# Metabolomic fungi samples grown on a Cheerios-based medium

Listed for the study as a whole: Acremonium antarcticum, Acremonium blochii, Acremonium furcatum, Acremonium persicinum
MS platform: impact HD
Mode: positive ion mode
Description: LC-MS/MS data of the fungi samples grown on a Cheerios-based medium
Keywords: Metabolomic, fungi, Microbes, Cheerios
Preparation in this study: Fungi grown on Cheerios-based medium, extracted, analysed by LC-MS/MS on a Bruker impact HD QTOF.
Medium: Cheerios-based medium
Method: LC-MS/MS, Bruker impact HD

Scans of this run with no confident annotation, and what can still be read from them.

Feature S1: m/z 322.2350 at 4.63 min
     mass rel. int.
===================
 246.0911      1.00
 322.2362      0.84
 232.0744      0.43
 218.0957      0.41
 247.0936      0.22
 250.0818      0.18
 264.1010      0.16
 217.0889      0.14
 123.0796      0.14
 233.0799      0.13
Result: Composition C17H33NNaO3+; not identified further. This ion alone may not settle the call. Some main peaks are unassigned, so the spectrum may be mixed.

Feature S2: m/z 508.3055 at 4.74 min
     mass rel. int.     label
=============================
 490.2966      1.00 C31H40NO4+ (loss of H2O)
 283.2057      0.78 C20H27O+
 257.2263      0.50 C19H29+
 491.3004      0.33
 473.2709      0.23 C31H37O4+ (loss of H2O + NH3)
 284.2100      0.20
 107.0485      0.20  C7H7O+
 161.1321      0.19 C12H17+
 191.0696      0.16 C11H11O3+
 506.2704      0.16
Result: Ion formula probably C31H42NO5+.

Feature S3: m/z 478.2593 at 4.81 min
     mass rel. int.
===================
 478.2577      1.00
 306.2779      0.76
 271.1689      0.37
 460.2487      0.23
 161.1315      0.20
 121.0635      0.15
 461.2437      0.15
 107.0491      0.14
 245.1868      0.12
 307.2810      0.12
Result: Losses from the precursor: H2O to 460.2487.

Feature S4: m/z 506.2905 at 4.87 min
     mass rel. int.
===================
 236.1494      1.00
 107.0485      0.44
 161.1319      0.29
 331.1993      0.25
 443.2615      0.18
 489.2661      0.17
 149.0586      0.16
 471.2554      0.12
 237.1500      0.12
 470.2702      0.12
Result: Losses from the precursor: 2 H2O to 470.2702. Small ions: 161.1319 C12H17+.

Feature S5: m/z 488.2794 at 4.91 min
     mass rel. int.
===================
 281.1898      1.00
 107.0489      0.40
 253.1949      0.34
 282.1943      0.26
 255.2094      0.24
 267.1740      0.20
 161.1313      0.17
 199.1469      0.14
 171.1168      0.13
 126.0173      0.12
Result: Small ions: 171.1168 C13H15+.

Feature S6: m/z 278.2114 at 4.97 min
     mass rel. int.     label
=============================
 228.1384      1.00
 136.0752      0.82 C8H10NO+
 150.0898      0.46 C9H12NO+
 105.0700      0.43   C8H9+
 190.1237      0.41 C12H16NO+ (loss of C5H12O)
 133.1020      0.41 C10H13+
 164.1081      0.26
 204.1385      0.25 C13H18NO+ (loss of C4H10O)
 229.1390      0.24
 173.0822      0.23
Result: Ion C17H28NO2+, likely [M+H]+ of C17H27NO2; structure open.

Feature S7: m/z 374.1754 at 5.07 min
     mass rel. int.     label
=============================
 250.0864      1.00 C16H12NO2+
 324.1379      0.87 C23H18NO+ (loss of CH6O2)
 232.0753      0.81 C16H10NO+
 251.0930      0.71
 233.0820      0.37
 342.1482      0.29 C23H20NO2+ (loss of CH4O)
 325.1411      0.16
 252.0953      0.10
 343.1524      0.10
  91.0537      0.07   C7H7+
Result: Ion C24H24NO3+, likely [M+H]+ of C24H23NO3; structure open.

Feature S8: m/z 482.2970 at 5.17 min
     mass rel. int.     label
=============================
 300.1921      1.00 C14H26N3O4+
 197.1654      0.68 C11H21N2O+
 225.1602      0.31 C12H21N2O2+
  84.0811      0.19 C5H10N+
 155.1180      0.17 C8H15N2O+
 123.0788      0.15
 183.1135      0.14 C9H15N2O2+
 198.1684      0.14
 181.0847      0.14 C10H13O3+
 301.1940      0.12
Result: Ion C23H40N5O6+, likely [M+H]+ of C23H39N5O6; structure open.

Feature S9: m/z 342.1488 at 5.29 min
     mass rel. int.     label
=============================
 232.0759      1.00 C16H10NO+
 250.0868      0.89 C16H12NO2+ (loss of C7H8)
 251.0929      0.55
 324.1396      0.36 C23H18NO+ (loss of H2O)
 233.0816      0.36
 342.1474      0.18 C23H20NO2+ precursor
 123.0790      0.10
 109.1010      0.09
 204.0824      0.08
 325.1446      0.07
Result: Ion C23H20NO2+, likely [M+H]+ of C23H19NO2; structure open.

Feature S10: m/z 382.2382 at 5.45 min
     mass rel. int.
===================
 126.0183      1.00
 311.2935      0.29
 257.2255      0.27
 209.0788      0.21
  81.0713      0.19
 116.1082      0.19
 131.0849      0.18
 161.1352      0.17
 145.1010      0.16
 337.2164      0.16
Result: Losses from the precursor: CH3NO to 337.2164. Small ions: 145.1010 C11H13+, 131.0849 C10H11+, 126.0183 C5H4NO3+.

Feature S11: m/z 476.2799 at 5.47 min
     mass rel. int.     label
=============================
 269.1899      1.00 C19H25O+
 270.1935      0.19
 241.1958      0.15 C18H25+
 107.0482      0.14  C7H7O+
 243.2081      0.08 C18H27+
 145.0646      0.07 C10H9O+
 171.1140      0.06
 126.0184      0.06 C5H4NO3+
 121.1011      0.06  C9H13+
 133.0646      0.06  C9H9O+
Result: Ion formula probably C30H38NO4+.

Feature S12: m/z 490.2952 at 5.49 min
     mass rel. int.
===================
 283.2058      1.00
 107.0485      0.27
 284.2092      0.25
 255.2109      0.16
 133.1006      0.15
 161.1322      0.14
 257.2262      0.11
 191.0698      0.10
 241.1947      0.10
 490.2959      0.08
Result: Candidate ion formulas, none certain: C31H40NO4+ (score 0.57, explains 93%); C23H44N3O6S+ (score 0.35, explains 100%). Assuming C31H40NO4+: peaks explained: 283.2058 C20H27O+, 257.2262 C19H29+, 255.2109 C19H27+, 241.1947 C18H25+, 191.0698 C11H11O3+, 161.1322 C12H17+, 133.1006 C10H13+, 107.0485 C7H7O+.

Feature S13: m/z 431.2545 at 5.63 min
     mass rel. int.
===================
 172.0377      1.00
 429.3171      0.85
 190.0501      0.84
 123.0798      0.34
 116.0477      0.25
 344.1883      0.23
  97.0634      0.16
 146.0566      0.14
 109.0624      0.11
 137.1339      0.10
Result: Not annotated.

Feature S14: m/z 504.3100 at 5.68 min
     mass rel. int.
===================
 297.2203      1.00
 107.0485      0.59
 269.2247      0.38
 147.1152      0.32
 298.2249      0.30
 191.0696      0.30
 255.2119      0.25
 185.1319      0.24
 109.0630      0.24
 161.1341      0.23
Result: Not annotated.

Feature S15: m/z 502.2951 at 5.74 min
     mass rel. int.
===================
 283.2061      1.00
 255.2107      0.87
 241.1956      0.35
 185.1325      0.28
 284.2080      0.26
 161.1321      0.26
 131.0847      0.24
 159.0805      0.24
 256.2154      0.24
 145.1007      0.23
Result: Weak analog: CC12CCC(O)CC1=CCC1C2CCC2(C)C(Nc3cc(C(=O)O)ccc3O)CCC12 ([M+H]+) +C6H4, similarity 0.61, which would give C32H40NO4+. Small ions: 161.1321 C12H17+, 145.1007 C11H13+.

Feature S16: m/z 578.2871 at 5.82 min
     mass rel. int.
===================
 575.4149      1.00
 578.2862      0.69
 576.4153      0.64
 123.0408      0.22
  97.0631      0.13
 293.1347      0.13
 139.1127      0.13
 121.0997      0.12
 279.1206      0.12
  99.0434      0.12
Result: Small ions: 139.1127 C9H15O+.

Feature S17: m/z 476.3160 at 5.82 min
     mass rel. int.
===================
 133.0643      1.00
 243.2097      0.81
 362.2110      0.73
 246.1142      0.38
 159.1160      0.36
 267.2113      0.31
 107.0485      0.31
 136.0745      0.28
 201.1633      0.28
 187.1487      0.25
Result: Candidate ion formulas, none certain: C28H46NO3S+ (score 0.13, explains 96%).

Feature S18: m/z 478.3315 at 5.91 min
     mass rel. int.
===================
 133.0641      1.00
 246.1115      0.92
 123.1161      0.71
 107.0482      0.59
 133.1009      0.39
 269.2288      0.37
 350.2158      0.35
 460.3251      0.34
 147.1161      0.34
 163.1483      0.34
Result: Candidate ion formulas, none certain: C28H48NO3S+ (score 0.27, explains 96%). Small ions: 163.1483 C12H19+, 133.1009 C10H13+.

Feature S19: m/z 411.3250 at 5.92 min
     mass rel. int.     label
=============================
 195.1010      1.00
 137.0967      0.39 C9H13O+
  95.0854      0.37  C7H11+
 157.1016      0.33 C12H13+
 293.2112      0.32
 121.1001      0.31  C9H13+
 123.0394      0.31
 269.1893      0.29 C19H25O+
  83.0861      0.27  C6H11+
 393.3138      0.25 C28H41O+ (loss of H2O)
Result: Ion formula probably C28H43O2+.

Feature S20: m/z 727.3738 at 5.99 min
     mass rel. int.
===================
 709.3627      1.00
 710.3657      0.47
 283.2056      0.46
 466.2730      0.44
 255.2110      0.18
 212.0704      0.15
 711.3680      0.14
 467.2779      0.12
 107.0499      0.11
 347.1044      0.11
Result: Candidate ion formulas, none certain: C46H51N2O6+ (score 0.70, explains 89%). Top candidate: [M+H]+ of C46H50N2O6. Assuming C46H51N2O6+: fragments: 709.3627 C46H49N2O5+, 466.2730 C32H36NO2+, 283.2056 C20H27O+, 255.2110 C19H27+, 212.0704 C13H10NO2+, 107.0499 C7H7O+. Losses from the precursor: H2O to 709.3627.

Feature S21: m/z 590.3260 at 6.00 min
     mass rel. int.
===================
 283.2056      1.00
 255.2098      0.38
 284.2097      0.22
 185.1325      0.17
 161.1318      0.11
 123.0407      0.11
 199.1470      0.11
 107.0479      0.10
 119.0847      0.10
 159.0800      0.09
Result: Small ions: 161.1318 C12H17+.

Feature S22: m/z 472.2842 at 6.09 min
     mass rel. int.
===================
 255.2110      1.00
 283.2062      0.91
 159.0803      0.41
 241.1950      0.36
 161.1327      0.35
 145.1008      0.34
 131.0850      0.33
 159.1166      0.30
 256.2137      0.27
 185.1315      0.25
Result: Small ions: 161.1327 C12H17+, 159.1166 C12H15+, 145.1008 C11H13+, 131.0850 C10H11+.

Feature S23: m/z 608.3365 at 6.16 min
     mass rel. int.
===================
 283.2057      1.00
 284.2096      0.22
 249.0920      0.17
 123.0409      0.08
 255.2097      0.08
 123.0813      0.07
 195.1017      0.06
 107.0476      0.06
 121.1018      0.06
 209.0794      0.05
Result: Small ions: 121.1018 C9H13+.

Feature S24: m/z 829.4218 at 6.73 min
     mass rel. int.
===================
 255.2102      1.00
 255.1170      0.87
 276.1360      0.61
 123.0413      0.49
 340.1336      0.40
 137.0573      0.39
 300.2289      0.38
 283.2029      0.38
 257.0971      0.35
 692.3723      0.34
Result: No annotation.

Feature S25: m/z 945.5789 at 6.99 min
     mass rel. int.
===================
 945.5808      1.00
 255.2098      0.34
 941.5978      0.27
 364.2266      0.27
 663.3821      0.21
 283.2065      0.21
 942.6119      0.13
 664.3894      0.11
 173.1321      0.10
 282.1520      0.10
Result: Small ions: 173.1321 C13H17+.
